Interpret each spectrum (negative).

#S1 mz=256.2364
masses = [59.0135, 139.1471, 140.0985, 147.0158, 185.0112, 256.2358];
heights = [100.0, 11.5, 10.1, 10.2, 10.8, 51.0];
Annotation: C16H31O2-; most likely C16H32O2 as [M-H]-. No structure assigned. The selected precursor is its M+1 isotope peak. RT 10.5 min. Collision energy 35.

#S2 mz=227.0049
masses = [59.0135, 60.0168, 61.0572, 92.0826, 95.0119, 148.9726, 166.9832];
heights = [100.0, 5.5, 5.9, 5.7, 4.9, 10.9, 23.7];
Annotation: Formula candidates: C6H11O5S2-, score 0.10. The spectrum may be mixed. RT 10.5 min. Collision energy 35.

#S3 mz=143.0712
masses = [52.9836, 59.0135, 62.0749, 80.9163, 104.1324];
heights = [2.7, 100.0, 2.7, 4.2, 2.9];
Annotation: C7H11O3-; most likely C7H12O3 as [M-H]-. No structure assigned. The spectrum may be mixed. RT 10.5 min. Collision energy 35.
Assigned peaks: m/z 59.0135 C2H3O2- (loss of C5H8O)

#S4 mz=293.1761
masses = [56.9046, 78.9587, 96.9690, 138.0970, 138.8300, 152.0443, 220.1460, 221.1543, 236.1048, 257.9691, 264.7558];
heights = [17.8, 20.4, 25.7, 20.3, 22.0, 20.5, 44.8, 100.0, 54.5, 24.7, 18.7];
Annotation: Composition C17H25O4-; not identified further. This scan alone may not settle the call. RT 10.5 min. Collision energy 35.
Assigned peaks: m/z 236.1048 C13H16O4-•; m/z 221.1543 C14H21O2- (loss of C3H4O2); m/z 220.1460 C14H20O2-•

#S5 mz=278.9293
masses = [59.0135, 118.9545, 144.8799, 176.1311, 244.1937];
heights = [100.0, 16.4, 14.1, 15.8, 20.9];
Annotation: Probably not a sample metabolite as such: salt cluster ion, C4H6O8ClNaK-. This scan alone may not settle the call. RT 10.5 min. Collision energy 35.

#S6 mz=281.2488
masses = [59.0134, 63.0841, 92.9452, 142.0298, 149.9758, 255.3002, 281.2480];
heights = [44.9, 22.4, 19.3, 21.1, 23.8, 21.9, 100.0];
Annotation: Ion formula probably C18H33O2-. RT 10.5 min. Collision energy 35.

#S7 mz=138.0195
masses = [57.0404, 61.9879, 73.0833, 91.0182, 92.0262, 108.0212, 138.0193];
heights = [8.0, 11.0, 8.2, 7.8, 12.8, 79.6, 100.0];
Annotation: Composition C6H4NO3-; not identified further. RT 10.5 min. Collision energy 35.

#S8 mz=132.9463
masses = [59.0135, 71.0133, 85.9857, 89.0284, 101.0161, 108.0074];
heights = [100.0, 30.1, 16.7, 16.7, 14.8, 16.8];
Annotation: No annotation. RT 10.5 min. Collision energy 35.

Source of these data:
Sample origin: Vibrio cholerae
MS platform: Thermo Fusion Orbitrap
Sample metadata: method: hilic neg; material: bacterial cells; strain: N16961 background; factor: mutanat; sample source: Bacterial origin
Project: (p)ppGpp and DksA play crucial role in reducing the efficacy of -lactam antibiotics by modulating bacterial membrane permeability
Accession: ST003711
